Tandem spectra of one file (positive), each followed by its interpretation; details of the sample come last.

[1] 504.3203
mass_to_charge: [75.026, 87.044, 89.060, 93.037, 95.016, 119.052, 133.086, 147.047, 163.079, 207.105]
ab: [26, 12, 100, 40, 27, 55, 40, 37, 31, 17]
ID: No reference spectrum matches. Formula: undetermined. Low-mass fragments fit 133.086 C6H13O3+, 89.060 C4H9O2+, 87.044 C4H7O2+. Commonly read as 133.086 (polyethylene glycol unit), 89.060 (polyethylene glycol unit), though other structures fit. RT = 3.5 min

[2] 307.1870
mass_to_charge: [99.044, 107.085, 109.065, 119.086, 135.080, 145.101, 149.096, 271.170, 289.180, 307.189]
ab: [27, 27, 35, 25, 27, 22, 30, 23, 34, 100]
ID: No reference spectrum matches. Formula: undetermined. Low-mass fragments fit 109.065 C7H9O+, 107.085 C8H11+, 99.044 C5H7O2+. RT = 3.5 min

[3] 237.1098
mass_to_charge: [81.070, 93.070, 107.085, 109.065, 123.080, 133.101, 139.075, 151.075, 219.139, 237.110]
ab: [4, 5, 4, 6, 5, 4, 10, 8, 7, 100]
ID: Likely formula C11H18O4 ([M+Na]+, ion C11H18NaO4+). Another ion of the same compound would help confirm this. RT = 3.5 min.
Peak assignments: 81.070: C6H9+; 93.070: C7H9+; 107.085: C8H11+; 109.065: C7H9O+; 123.080: C8H11O+; 133.101: C10H13+; 139.075: C8H11O2+; 151.075: C9H11O2+; 237.110: C11H18NaO4+ (precursor)

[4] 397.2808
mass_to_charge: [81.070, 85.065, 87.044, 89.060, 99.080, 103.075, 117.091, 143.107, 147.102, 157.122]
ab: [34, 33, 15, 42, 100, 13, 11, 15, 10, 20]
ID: Likely formula C19H40O8 ([M+H]+, ion C19H41O8+). A better scan would help confirm this. RT = 3.6 min.
Peak assignments: 81.070: C6H9+; 85.065: C5H9O+; 87.044: C4H7O2+; 89.060: C4H9O2+; 99.080: C6H11O+; 103.075: C5H11O2+; 117.091: C6H13O2+; 143.107: C8H15O2+; 147.102: C7H15O3+; 157.122: C9H17O2+
Structure candidates for C19H40O8 [M+H]+, most likely first: 5% CC(CO)OCC(C)OCC(C)OCC(C)OCC(C)OCCOCCO (in silico); 5% COCC(O)COC(C)COC(C)COC(C)COC(C)COC(C)CO; 90% other

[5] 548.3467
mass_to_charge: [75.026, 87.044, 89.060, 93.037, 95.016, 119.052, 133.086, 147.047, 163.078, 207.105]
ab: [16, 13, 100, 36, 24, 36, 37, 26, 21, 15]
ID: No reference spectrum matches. Formula: undetermined. Low-mass fragments fit 133.086 C6H13O3+, 89.060 C4H9O2+, 87.044 C4H7O2+. Commonly read as 133.086 (polyethylene glycol unit), 89.060 (polyethylene glycol unit), though other structures fit. RT = 3.6 min

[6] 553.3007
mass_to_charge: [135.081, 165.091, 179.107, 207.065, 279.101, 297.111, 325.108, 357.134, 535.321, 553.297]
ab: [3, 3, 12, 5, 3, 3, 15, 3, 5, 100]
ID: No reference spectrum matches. Formula: undetermined. RT = 3.6 min

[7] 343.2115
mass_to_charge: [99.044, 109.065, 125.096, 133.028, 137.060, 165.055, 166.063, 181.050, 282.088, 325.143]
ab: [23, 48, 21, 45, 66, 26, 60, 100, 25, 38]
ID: Ion formula probably C18H31O6+. Another ion of the same compound would help confirm this. RT = 3.6 min.
Peak assignments: 99.044: C5H7O2+; 109.065: C7H9O+; 125.096: C8H13O+; 133.028: C8H5O2+; 137.060: C8H9O2+; 165.055: C9H9O3+; 166.063: C9H10O3+•; 181.050: C9H9O4+

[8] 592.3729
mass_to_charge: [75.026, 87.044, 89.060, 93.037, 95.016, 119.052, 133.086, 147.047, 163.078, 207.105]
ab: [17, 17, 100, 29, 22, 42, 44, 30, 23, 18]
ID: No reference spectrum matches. Formula: undetermined. Low-mass fragments fit 133.086 C6H13O3+, 89.060 C4H9O2+, 87.044 C4H7O2+. Commonly read as 133.086 (polyethylene glycol unit), 89.060 (polyethylene glycol unit), though other structures fit. RT = 3.6 min

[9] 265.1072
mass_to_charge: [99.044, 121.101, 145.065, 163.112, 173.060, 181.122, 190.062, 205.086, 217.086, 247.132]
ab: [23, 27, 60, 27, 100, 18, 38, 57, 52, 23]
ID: Composition C14H17O5+; not identified further. A better scan would help confirm this. RT = 3.6 min.
Peak assignments: 99.044: C5H7O2+; 121.101: C9H13+; 145.065: C10H9O+; 163.112: C11H15O+; 173.060: C11H9O2+; 181.122: C11H17O2+; 190.062: C11H10O3+•; 205.086: C12H13O3+; 217.086: C13H13O3+

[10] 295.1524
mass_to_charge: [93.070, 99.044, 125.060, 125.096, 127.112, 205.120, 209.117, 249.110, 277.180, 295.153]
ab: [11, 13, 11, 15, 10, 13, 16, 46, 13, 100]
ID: Ion formula probably C14H24NaO5+. Another ion of the same compound would help confirm this. RT = 3.7 min.
Peak assignments: 93.070: C7H9+; 99.044: C5H7O2+; 125.060: C7H9O2+; 125.096: C8H13O+; 127.112: C8H15O+; 205.120: C11H18NaO2+; 209.117: C12H17O3+; 249.110: C12H18NaO4+; 295.153: C14H24NaO5+ (precursor)

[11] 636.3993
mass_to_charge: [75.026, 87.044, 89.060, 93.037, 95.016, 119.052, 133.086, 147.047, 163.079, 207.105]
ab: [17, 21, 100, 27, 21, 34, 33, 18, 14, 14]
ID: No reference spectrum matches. Formula: undetermined. Low-mass fragments fit 133.086 C6H13O3+, 89.060 C4H9O2+, 87.044 C4H7O2+. Commonly read as 133.086 (polyethylene glycol unit), 89.060 (polyethylene glycol unit), though other structures fit. RT = 3.7 min

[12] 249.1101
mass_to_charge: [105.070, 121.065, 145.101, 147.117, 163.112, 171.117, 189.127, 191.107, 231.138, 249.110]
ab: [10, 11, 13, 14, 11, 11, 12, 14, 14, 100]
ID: Likely formula C12H18O4 ([M+Na]+, ion C12H18NaO4+). Another ion of the same compound would help confirm this. RT = 3.7 min.
Peak assignments: 105.070: C8H9+; 121.065: C8H9O+; 145.101: C11H13+; 147.117: C11H15+; 163.112: C11H15O+; 191.107: C12H15O2+; 249.110: C12H18NaO4+ (precursor)

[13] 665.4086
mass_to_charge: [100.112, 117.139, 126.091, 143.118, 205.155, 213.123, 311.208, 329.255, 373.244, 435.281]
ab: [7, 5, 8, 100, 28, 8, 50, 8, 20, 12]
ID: Ion formula probably C29H57N6O11+. RT = 3.7 min.
Peak assignments: 100.112: C6H14N+; 117.139: C6H17N2+; 126.091: C7H12NO+; 143.118: C7H15N2O+; 205.155: C9H21N2O3+; 213.123: C10H17N2O3+; 311.208: C15H27N4O3+; 329.255: C16H33N4O3+; 373.244: C17H33N4O5+; 435.281: C19H39N4O7+

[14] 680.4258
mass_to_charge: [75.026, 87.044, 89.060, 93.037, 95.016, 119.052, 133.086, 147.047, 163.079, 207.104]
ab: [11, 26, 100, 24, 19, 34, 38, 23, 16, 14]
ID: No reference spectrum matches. Formula: undetermined. Low-mass fragments fit 133.086 C6H13O3+, 89.060 C4H9O2+, 87.044 C4H7O2+. Commonly read as 133.086 (polyethylene glycol unit), 89.060 (polyethylene glycol unit), though other structures fit. RT = 3.7 min

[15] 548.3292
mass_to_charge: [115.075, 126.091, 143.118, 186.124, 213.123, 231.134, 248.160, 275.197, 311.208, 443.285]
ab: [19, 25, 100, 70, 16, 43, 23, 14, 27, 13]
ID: Likely formula C24H45N5O9 ([M+H]+, ion C24H46N5O9+). RT = 3.8 min.
Peak assignments: 115.075: C6H11O2+; 126.091: C7H12NO+; 143.118: C7H15N2O+; 186.124: C8H16N3O2+; 213.123: C10H17N2O3+; 231.134: C10H19N2O4+; 248.160: C10H22N3O4+; 275.197: C13H27N2O4+; 311.208: C15H27N4O3+; 443.285: C21H39N4O6+

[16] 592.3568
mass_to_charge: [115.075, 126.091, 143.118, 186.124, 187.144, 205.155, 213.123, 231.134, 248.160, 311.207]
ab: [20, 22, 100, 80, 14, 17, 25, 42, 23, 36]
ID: Ion formula probably C26H50N5O10+. RT = 3.8 min.
Peak assignments: 115.075: C6H11O2+; 126.091: C7H12NO+; 143.118: C7H15N2O+; 186.124: C8H16N3O2+; 187.144: C9H19N2O2+; 205.155: C9H21N2O3+; 213.123: C10H17N2O3+; 231.134: C10H19N2O4+; 248.160: C10H22N3O4+

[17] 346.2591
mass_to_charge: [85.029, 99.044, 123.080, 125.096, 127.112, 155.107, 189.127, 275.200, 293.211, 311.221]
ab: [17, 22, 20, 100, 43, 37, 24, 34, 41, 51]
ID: Likely formula C18H32O5 ([M+NH4]+, ion C18H36NO5+). RT = 3.8 min.
Peak assignments: 85.029: C4H5O2+; 99.044: C5H7O2+; 123.080: C8H11O+; 125.096: C8H13O+; 127.112: C8H15O+; 155.107: C9H15O2+; 189.127: C13H17O+; 275.200: C18H27O2+; 293.211: C18H29O3+; 311.221: C18H31O4+

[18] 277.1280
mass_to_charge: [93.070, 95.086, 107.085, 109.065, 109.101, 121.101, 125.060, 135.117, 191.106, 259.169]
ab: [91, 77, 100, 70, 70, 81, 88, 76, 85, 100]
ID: Likely Triethyl citrate, CCOC(=O)CC(O)(CC(=O)OCC)C(=O)OCC (C12H20O7, [M+H]+). A better scan would help confirm this. RT = 3.8 min.
Peak assignments: 93.070: C7H9+; 95.086: C7H11+; 107.085: C8H11+; 109.065: C7H9O+; 109.101: C8H13+; 121.101: C9H13+; 125.060: C7H9O2+; 135.117: C10H15+
Structure candidates for C12H20O7 [M+H]+, most likely first: 73% Triethyl citrate, CCOC(=O)CC(O)(CC(=O)OCC)C(=O)OCC; 3% diethyl 3-hydroxy-3-(2-methoxyacetyl)pentanedioate, CCOC(=O)CC(O)(CC(=O)OCC)C(=O)COC; 24% other

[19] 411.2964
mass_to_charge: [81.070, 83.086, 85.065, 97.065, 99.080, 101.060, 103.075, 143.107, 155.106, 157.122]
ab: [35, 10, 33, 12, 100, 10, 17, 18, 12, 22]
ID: Ion formula probably C20H43O8+. A better scan would help confirm this. RT = 3.8 min.
Peak assignments: 81.070: C6H9+; 83.086: C6H11+; 85.065: C5H9O+; 97.065: C6H9O+; 99.080: C6H11O+; 101.060: C5H9O2+; 103.075: C5H11O2+; 143.107: C8H15O2+; 155.106: C9H15O2+; 157.122: C9H17O2+

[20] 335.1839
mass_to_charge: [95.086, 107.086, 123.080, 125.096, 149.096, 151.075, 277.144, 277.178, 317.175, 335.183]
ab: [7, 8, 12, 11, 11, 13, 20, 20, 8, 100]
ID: Ion formula probably C17H28NaO5+. A better scan would help confirm this. RT = 3.9 min.
Peak assignments: 95.086: C7H11+; 107.086: C8H11+; 123.080: C8H11O+; 125.096: C8H13O+; 149.096: C10H13O+; 151.075: C9H11O2+; 277.178: C15H26NaO3+; 335.183: C17H28NaO5+ (precursor)

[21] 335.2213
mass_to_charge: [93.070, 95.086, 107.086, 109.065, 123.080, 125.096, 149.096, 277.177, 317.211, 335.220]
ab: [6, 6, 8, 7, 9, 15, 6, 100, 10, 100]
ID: Composition C20H31O4+; not identified further. A better scan would help confirm this. RT = 3.9 min

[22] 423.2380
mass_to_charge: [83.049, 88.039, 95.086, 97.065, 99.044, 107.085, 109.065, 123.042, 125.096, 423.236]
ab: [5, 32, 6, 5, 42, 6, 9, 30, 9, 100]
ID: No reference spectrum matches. Formula: undetermined. Low-mass fragments fit 125.096 C8H13O+, 109.065 C7H9O+, 107.085 C8H11+, 99.044 C5H7O2+, 97.065 C6H9O+, 95.086 C7H11+, 88.039 C3H6NO2+, 83.049 C5H7O+. RT = 3.9 min

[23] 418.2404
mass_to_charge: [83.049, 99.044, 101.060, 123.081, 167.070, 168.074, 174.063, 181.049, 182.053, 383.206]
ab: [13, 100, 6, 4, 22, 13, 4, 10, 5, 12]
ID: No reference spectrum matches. Formula: undetermined. Low-mass fragments fit 101.060 C5H9O2+, 99.044 C5H7O2+, 83.049 C5H7O+. RT = 3.9 min

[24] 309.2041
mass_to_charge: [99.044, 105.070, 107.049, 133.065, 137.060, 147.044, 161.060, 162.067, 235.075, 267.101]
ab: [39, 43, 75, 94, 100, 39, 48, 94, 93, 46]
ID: Ion formula probably C18H29O4+. RT = 3.9 min.
Peak assignments: 99.044: C5H7O2+; 105.070: C8H9+; 107.049: C7H7O+; 133.065: C9H9O+; 137.060: C8H9O2+; 147.044: C9H7O2+; 161.060: C10H9O2+; 162.067: C10H10O2+•

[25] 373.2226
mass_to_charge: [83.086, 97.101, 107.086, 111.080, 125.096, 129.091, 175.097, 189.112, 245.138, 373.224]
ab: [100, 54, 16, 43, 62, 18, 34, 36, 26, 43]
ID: Ion formula probably C19H33O7+. RT = 3.9 min.
Peak assignments: 83.086: C6H11+; 97.101: C7H13+; 107.086: C8H11+; 111.080: C7H11O+; 125.096: C8H13O+; 129.091: C7H13O2+; 175.097: C8H15O4+; 189.112: C9H17O4+; 245.138: C12H21O5+; 373.224: C19H33O7+ (precursor)

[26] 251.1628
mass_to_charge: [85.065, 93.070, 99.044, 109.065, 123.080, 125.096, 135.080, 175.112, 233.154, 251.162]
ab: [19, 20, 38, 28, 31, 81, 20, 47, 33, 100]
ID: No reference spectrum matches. Formula: undetermined. Low-mass fragments fit 135.080 C9H11O+, 125.096 C8H13O+, 123.080 C8H11O+, 109.065 C7H9O+, 99.044 C5H7O2+, 93.070 C7H9+, 85.065 C5H9O+. RT = 3.9 min

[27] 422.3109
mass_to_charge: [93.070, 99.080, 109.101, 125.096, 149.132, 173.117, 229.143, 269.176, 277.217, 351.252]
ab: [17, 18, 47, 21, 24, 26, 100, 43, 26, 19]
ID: Likely formula C21H40O7 ([M+NH4]+, ion C21H44NO7+). RT = 4.0 min.
Peak assignments: 93.070: C7H9+; 99.080: C6H11O+; 109.101: C8H13+; 125.096: C8H13O+; 149.132: C11H17+; 173.117: C9H17O3+; 229.143: C12H21O4+; 277.217: C18H29O2+; 351.252: C21H35O4+

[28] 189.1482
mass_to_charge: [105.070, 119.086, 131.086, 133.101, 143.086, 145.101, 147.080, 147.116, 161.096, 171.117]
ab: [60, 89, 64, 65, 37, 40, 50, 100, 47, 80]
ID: Likely formula C10H20O3 ([M+H]+, ion C10H21O3+). RT = 4.0 min

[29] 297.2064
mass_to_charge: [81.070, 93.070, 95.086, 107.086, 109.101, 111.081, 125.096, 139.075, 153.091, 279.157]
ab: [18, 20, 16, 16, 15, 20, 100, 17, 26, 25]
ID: Likely formula C17H28O4 ([M+H]+, ion C17H29O4+). RT = 4.0 min.
Peak assignments: 81.070: C6H9+; 93.070: C7H9+; 95.086: C7H11+; 107.086: C8H11+; 109.101: C8H13+; 111.081: C7H11O+; 125.096: C8H13O+; 139.075: C8H11O2+; 153.091: C9H13O2+

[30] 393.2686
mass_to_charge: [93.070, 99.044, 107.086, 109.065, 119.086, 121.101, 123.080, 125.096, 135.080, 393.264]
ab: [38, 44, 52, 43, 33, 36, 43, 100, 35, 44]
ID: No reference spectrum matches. Formula: undetermined. Low-mass fragments fit 125.096 C8H13O+, 123.080 C8H11O+, 121.101 C9H13+, 119.086 C9H11+, 109.065 C7H9O+, 107.086 C8H11+, 99.044 C5H7O2+, 93.070 C7H9+. RT = 4.0 min

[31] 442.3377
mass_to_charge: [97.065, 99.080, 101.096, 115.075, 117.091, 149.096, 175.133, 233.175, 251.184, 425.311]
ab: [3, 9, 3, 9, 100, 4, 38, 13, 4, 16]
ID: Likely PPG (7), CC(O)COC(C)COC(C)COC(C)COC(C)COC(C)COC(C)CO (C21H44O8, [M+NH4]+). RT = 4.0 min.
Peak assignments: 99.080: C6H11O+; 115.075: C6H11O2+; 117.091: C6H13O2+; 175.133: C9H19O3+; 233.175: C12H25O4+; 425.311: C21H45O8+
Structure candidates for C21H44O8 [M+NH4]+, most likely first: 74% PPG (7), CC(O)COC(C)COC(C)COC(C)COC(C)COC(C)COC(C)CO; 4% CC(O)COCC(C)OCC(C)OCC(C)OCC(C)OCC(C)OCC(C)O; 22% other

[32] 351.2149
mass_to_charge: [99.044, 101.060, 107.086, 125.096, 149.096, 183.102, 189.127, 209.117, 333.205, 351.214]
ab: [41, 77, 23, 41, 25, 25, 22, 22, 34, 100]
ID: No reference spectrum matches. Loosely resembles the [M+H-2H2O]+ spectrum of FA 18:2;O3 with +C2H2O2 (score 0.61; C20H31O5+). Formula: undetermined. Mass differences fit H2O to 333.205. Low-mass fragments fit 149.096 C10H13O+, 125.096 C8H13O+, 107.086 C8H11+, 101.060 C5H9O2+, 99.044 C5H7O2+. RT = 4.0 min

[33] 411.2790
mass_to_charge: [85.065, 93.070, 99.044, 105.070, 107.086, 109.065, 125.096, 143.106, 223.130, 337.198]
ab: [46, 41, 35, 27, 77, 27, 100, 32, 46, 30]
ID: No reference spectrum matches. Formula: undetermined. Low-mass fragments fit 143.106 C8H15O2+, 125.096 C8H13O+, 109.065 C7H9O+, 107.086 C8H11+, 105.070 C8H9+, 99.044 C5H7O2+, 93.070 C7H9+, 85.065 C5H9O+. RT = 4.1 min

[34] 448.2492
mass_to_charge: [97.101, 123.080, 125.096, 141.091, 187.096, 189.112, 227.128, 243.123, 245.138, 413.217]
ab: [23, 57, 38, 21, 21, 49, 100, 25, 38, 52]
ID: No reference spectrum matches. Formula: undetermined. Low-mass fragments fit 141.091 C8H13O2+, 125.096 C8H13O+, 123.080 C8H11O+, 97.101 C7H13+. RT = 4.1 min

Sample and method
Species named by the depositors: Homo sapiens
Acquired on: Q Exactive
Sample: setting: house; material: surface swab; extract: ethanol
Study: Homechem LCMS data
